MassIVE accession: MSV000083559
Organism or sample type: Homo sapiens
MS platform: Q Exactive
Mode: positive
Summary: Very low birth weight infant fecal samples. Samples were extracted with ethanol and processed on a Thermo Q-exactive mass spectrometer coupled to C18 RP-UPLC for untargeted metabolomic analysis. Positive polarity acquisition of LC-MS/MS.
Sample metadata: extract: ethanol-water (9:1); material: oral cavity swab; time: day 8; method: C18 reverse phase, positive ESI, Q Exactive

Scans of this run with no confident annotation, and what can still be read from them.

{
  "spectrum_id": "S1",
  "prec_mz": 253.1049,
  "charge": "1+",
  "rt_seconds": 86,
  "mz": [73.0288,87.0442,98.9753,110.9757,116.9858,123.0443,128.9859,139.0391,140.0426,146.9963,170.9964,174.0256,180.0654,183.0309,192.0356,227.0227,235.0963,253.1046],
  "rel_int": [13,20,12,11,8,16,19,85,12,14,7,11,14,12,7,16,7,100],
  "ion": ["C3H5O2+","C4H7O2+","","","","C7H7O2+","","C7H7O3+","","","","","","","","","","precursor"]
}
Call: C11H18NaO5+; most likely C11H18O5 as [M+Na]+. No structure assigned.

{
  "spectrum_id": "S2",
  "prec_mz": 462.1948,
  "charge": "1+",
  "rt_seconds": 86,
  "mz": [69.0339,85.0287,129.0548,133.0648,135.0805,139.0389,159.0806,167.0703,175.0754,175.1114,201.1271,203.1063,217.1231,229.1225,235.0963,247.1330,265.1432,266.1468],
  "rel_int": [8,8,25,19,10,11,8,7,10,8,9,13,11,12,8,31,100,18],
  "ion": ["C4H5O+","C4H5O2+","C6H9O3+","C9H9O+","C9H11O+","C7H7O3+","C11H11O+","C9H11O3+","C11H11O2+","C12H15O+","C14H17O+","C13H15O2+","C14H17O2+","C15H17O2+","C13H15O4+","C15H19O3+","C15H21O4+",""]
}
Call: C20H32NO11+; most likely C20H28O11 as [M+NH4]+. No structure assigned. This scan alone may not settle the call.

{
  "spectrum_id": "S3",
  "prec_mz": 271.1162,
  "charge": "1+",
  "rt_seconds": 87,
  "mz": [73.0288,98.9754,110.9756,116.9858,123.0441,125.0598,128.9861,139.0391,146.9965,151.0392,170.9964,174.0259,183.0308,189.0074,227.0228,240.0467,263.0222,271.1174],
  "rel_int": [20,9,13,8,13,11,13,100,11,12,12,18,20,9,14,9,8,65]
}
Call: Neutral losses: C6H10O4 to 125.0598. By mass alone: 73.0288 C3H5O2+.

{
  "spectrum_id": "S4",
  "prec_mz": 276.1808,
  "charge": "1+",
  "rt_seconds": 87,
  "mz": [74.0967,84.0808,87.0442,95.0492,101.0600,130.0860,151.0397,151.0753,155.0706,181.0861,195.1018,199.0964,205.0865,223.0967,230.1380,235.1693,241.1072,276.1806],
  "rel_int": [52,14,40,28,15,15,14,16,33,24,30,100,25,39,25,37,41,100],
  "ion": ["C4H12N+","C5H10N+","C4H7O2+","C6H7O+","C5H9O2+","C6H12NO2+","C8H7O3+","C9H11O2+","","C10H13O3+ (C3H13NO2 lost)","C11H15O3+ (C2H11NO2 lost)","C10H15O4+ (C3H11NO lost)","","","C11H20NO4+ (C2H6O lost)","","","precursor"]
}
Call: Tentative composition C13H26NO5+. Another ion of the same compound would help confirm this.

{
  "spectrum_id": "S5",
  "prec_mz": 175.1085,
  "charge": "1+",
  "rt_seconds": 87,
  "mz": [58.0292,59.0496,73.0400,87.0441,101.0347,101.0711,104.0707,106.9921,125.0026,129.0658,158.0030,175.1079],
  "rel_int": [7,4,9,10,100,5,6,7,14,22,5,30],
  "ion": ["C2H4NO+","C3H7O+","C2H5N2O+","C4H7O2+ (C3H8N2O lost)","C3H5N2O2+ (C4H10O lost)","C4H9N2O+ (C3H6O2 lost)","C4H10NO2+ (C3H5NO lost)","","","C5H9N2O2+ (C2H6O lost)","","precursor"]
}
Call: C7H15N2O3+; most likely C7H14N2O3 as [M+H]+. No structure assigned.
Ranked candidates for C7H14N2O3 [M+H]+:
  4,5-diethoxyimidazolidin-2-one, CCOC1NC(=O)NC1OCC: 34%
  something else: 66%

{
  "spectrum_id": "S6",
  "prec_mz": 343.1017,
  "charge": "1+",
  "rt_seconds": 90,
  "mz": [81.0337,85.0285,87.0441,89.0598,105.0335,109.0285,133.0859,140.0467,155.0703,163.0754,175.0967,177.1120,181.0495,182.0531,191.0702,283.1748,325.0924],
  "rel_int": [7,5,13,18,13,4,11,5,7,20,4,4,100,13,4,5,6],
  "ion": ["C5H5O+","C4H5O2+","C4H7O2+","C4H9O2+","C7H5O+","C6H5O2+","C6H13O3+","","C8H11O3+","C10H11O2+","C8H15O4+","","C9H9O4+","","C11H11O3+","","C15H17O8+ (H2O lost)"]
}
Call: Tentatively COc1cc(C(=O)OCC2OC(O)C(O)C(O)C2O)cc(OC)c1O or a related isomer (C15H20O10, [M+H-H2O]+).
Ranked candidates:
  COc1cc(C(=O)OCC2OC(O)C(O)C(O)C2O)cc(OC)c1O as [M+H-H2O]+: 55%
  Benzoic acid + 1O, 2MeO, O-Hex, COc1cc(C(=O)OC2OC(CO)C(O)C(O)C2O)cc(OC)c1O as [M+H-H2O]+: 9%
  COc1cc2cc(OC)c1OC1OC(COC2=O)C(O)C(O)C1O as [M+H]+: 3%
  something else: 33%

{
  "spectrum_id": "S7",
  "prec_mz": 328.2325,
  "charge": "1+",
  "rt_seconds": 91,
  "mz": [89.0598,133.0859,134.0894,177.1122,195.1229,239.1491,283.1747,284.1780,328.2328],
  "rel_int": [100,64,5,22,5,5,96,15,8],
  "ion": ["C4H9O2+","C6H13O3+","","C8H17O4+","C8H19O5+","C10H23O6+ (C4H11NO lost)","C12H27O7+ (C2H7N lost)","","precursor"]
}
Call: [M+NH4]+ of C14H30O7; best candidate, uncertain: CCOCCOCCOCCOCCOCCOCCO. Likely class: Organooxygen compounds.
Ranked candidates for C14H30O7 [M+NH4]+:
  CCOCCOCCOCCOCCOCCOCCO: 63%
  something else: 37%

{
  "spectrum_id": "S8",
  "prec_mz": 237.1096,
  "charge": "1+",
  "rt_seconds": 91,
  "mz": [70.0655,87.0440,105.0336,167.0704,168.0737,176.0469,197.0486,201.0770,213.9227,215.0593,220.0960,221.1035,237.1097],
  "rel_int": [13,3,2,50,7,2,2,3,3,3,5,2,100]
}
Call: By mass alone: 87.0440 C4H7O2+, 70.0655 C4H8N+. Commonly read as 70.0655 (proline immonium), though other structures fit.

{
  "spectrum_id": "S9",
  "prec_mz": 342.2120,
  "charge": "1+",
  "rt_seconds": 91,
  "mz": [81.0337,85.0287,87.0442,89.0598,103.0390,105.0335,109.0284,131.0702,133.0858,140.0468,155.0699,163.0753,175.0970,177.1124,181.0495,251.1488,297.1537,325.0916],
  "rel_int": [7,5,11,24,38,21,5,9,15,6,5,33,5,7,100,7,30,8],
  "ion": ["C5H5O+","C4H5O2+","C4H7O2+","C4H9O2+","C4H7O3+","C7H5O+","C6H5O2+","C6H11O3+","C6H13O3+","","C8H11O3+","C10H11O2+","C8H15O4+","C8H17O4+","C9H9O4+","C11H23O6+ (C3H9NO2 lost)","C12H25O8+ (C2H7N lost)",""]
}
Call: C14H32NO8+; most likely C14H28O8 as [M+NH4]+. No structure assigned.
Ranked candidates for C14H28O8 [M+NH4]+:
  CCOC(=O)COCCOCCOCCOCCOCCO: 12%
  something else: 88%

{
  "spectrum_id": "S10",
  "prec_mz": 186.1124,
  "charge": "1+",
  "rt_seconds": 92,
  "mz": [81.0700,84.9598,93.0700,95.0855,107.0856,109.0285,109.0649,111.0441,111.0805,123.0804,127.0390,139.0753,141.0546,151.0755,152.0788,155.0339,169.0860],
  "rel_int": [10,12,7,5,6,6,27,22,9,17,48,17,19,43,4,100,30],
  "ion": ["C6H9+","","C7H9+ (C2H7NO3 lost)","C7H11+ (C2H5NO3 lost)","C8H11+ (CH5NO3 lost)","C6H5O2+ (C3H11NO lost)","C7H9O+ (C2H7NO2 lost)","C6H7O2+ (C3H9NO lost)","C7H11O+ (C2H5NO2 lost)","C8H11O+ (CH5NO2 lost)","C6H7O3+ (C3H9N lost)","C8H11O2+ (CH5NO lost)","C7H9O3+ (C2H7N lost)","C9H11O2+ (H2O + NH3 lost)","","","C9H13O3+ (NH3 lost)"]
}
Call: C9H16NO3+; most likely C9H12O3 as [M+NH4]+. No structure assigned.

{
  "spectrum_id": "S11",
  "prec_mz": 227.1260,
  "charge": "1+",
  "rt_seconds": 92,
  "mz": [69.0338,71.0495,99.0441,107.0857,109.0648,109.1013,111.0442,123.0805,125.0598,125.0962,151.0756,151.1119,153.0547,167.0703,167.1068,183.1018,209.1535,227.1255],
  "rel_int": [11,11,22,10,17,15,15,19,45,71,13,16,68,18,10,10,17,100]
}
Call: By mass alone: 109.1013 C8H13+, 107.0857 C8H11+.

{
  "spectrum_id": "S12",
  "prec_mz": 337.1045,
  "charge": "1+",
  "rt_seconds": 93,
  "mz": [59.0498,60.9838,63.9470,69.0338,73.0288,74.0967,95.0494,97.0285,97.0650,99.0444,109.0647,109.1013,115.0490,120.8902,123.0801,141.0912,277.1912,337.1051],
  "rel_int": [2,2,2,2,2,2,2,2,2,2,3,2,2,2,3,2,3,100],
  "ion": ["C3H7O+","","","C4H5O+","C3H5O2+","","C6H7O+","C5H5O2+","C6H9O+","C5H7O2+","C7H9O+","C8H13+","","","C8H11O+","C8H13O2+","","precursor"]
}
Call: Ion formula C18H18NaO5+; adduct and structure open. Another ion of the same compound would help confirm this.

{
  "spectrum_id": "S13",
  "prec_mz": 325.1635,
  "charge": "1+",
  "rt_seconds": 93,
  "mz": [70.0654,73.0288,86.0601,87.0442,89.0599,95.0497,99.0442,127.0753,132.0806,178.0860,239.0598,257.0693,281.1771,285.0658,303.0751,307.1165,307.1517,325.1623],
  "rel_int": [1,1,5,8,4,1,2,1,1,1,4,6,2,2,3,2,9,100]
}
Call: Neutral losses: H2O to 307.1517. By mass alone: 132.0806 C9H10N+, 95.0497 C6H7O+, 89.0599 C4H9O2+, 87.0442 C4H7O2+, 86.0601 C4H8NO+, 73.0288 C3H5O2+, 70.0654 C4H8N+. Commonly read as 89.0599 (polyethylene glycol unit), though other structures fit.

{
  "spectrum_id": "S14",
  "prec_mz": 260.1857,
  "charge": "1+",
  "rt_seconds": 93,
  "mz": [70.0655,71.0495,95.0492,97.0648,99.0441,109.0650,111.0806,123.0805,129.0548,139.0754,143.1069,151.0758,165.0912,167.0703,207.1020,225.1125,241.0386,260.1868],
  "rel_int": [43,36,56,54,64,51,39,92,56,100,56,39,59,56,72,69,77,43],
  "ion": ["","C4H7O+","C6H7O+","C6H9O+","C5H7O2+","C7H9O+","C7H11O+","C8H11O+","C6H9O3+","C8H11O2+","C8H15O2+","","C10H13O2+ (C3H13NO2 lost)","","","","","precursor"]
}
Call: Ion formula C13H26NO4+; adduct and structure open. This scan alone may not settle the call.

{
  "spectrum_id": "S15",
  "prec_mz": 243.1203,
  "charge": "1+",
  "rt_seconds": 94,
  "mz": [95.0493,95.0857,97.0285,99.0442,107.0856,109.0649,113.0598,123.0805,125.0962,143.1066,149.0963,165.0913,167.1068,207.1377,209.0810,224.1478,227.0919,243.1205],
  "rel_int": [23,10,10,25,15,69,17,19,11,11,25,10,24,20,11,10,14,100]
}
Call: By mass alone: 107.0856 C8H11+.

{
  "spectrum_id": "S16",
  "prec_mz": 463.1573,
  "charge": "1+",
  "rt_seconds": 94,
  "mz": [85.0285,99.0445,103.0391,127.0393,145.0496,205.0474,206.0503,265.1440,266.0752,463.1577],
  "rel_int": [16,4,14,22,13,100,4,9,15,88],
  "ion": ["C4H5O2+","C5H7O2+","C4H7O3+","C6H7O3+","C6H9O4+","C9H10NaO4+","","C15H21O4+","C11H15NaO6+•","precursor"]
}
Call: [M+Na]+ of C21H28O10; best candidate, uncertain: COc1cc(C(O)C(CO)Oc2c(OC)cc(C(O)C(O)CO)cc2OC)ccc1O. This scan alone may not settle the call.
Ranked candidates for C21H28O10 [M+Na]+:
  COc1cc(C(O)C(CO)Oc2c(OC)cc(C(O)C(O)CO)cc2OC)ccc1O: 55%
  something else: 45%

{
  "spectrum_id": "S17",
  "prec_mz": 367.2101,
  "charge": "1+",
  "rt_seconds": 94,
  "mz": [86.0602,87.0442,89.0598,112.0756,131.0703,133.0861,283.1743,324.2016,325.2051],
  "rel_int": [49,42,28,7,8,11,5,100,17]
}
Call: By mass alone: 89.0598 C4H9O2+, 87.0442 C4H7O2+, 86.0602 C4H8NO+. Commonly read as 89.0598 (polyethylene glycol unit), though other structures fit.

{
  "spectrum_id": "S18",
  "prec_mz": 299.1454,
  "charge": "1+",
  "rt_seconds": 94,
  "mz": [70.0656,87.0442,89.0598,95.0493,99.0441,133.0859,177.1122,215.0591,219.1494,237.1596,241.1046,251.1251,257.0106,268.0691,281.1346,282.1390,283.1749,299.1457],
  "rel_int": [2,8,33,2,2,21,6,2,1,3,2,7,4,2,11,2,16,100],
  "ion": ["","C4H7O2+","C4H9O2+","C6H7O+","C5H7O2+","C6H13O3+","C8H17O4+","","","","C10H18NaO5+ (C3H6O lost)","C12H20NaO4+ (CH4O2 lost)","","","C13H22NaO5+ (H2O lost)","","","precursor"]
}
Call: C13H24NaO6+; most likely C13H24O6 as [M+Na]+. No structure assigned. This scan alone may not settle the call.

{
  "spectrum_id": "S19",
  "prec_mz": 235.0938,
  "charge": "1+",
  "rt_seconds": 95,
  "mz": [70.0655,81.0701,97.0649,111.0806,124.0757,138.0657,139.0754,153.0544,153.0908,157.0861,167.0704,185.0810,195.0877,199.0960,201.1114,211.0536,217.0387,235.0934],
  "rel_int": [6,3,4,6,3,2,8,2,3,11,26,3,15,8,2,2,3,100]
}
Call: By mass alone: 138.0657 C6H8N3O+, 81.0701 C6H9+, 70.0655 C4H8N+. Commonly read as 70.0655 (proline immonium), though other structures fit.

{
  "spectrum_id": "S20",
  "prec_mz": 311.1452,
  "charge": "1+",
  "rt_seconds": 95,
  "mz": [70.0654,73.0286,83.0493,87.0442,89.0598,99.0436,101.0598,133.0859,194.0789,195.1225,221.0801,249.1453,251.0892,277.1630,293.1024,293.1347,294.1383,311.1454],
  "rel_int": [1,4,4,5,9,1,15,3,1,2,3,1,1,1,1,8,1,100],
  "ion": ["","C3H5O2+","C5H7O+","C4H7O2+","C4H9O2+","C5H7O2+","C5H9O2+","C6H13O3+","","C8H19O5+","","C13H22NaO3+ (CH2O3 lost)","C11H16NaO5+ (C3H8O lost)","","","C14H22NaO5+ (H2O lost)","","precursor"]
}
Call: Tentative composition C14H24NaO6+. This scan alone may not settle the call.

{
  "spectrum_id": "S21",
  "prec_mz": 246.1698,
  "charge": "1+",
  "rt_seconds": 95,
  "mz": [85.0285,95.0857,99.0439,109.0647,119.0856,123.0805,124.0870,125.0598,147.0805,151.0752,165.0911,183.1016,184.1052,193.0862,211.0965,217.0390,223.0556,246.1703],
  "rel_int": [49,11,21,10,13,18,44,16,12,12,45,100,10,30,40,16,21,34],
  "ion": ["C4H5O2+","C7H11+","C5H7O2+","C7H9O+","C9H11+","C8H11O+","","C7H9O2+","C10H11O+ (C2H13NO3 lost)","C9H11O2+ (C3H13NO2 lost)","C10H13O2+ (C2H11NO2 lost)","C10H15O3+ (C2H9NO lost)","","","","","","precursor"]
}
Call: C12H24NO4+; most likely C12H20O4 as [M+NH4]+. No structure assigned.

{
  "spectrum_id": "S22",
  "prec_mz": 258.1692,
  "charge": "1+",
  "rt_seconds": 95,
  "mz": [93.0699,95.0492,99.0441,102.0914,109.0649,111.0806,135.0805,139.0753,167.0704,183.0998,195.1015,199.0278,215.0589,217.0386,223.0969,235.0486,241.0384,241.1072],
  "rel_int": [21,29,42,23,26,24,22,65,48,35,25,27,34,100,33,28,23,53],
  "ion": ["C7H9+","C6H7O+","C5H7O2+","","C7H9O+","C7H11O+","C9H11O+","C8H11O2+","","","C11H15O3+ (C2H9NO lost)","","","","","","",""]
}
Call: Ion formula C13H24NO4+; adduct and structure open.

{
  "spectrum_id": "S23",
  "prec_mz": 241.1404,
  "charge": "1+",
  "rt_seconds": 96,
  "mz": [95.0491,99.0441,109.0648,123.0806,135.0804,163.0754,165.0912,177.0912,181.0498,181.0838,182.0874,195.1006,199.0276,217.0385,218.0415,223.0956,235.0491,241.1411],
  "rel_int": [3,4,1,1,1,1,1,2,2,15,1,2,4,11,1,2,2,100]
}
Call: Tentative composition C11H22NaO4+. Another ion of the same compound would help confirm this.

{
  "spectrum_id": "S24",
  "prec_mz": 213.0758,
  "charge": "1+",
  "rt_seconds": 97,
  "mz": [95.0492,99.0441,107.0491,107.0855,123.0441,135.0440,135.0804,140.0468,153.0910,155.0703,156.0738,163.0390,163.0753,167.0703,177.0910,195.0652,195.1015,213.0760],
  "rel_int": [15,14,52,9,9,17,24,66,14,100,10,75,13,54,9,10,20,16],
  "ion": ["C6H7O+","C5H7O2+","C7H7O+","C8H11+","C7H7O2+ (C3H6O3 lost)","C8H7O2+ (C2H6O3 lost)","C9H11O+ (CH2O4 lost)","C7H8O3+•","","C8H11O3+ (C2H2O2 lost)","","C9H7O3+ (CH6O2 lost)","","C9H11O3+ (CH2O2 lost)","","C10H11O4+ (H2O lost)","","precursor"]
}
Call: [M+H]+ of C10H12O5; best candidate, uncertain: Danielone, COc1cc(C(=O)CO)cc(OC)c1O.
Ranked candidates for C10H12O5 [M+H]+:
  Danielone, COc1cc(C(=O)CO)cc(OC)c1O: 67%
  something else: 33%

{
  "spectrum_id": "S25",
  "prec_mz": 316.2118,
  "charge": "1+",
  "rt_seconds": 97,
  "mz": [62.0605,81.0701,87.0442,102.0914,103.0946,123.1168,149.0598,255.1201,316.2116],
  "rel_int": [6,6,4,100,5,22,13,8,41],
  "ion": ["C2H8NO+","C6H9+","C4H7O2+","C5H12NO+","","C9H15+","C9H9O2+","","precursor"]
}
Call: C16H30NO5+; most likely C16H29NO5 as [M+H]+. No structure assigned. Likely class: Fatty Acyls.
Ranked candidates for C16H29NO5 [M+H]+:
  COC(=O)CCC(=O)OCCN1C(C)(C)CC(O)CC1(C)C: 11%
  CC1(C)CC(OC(=O)CCCC(=O)O)CC(C)(C)N1CCO (in silico): 3%
  COC(=O)CCC(=O)OC1CC(C)(C)N(CCO)C(C)(C)C1 (in silico): 3%
  something else: 83%
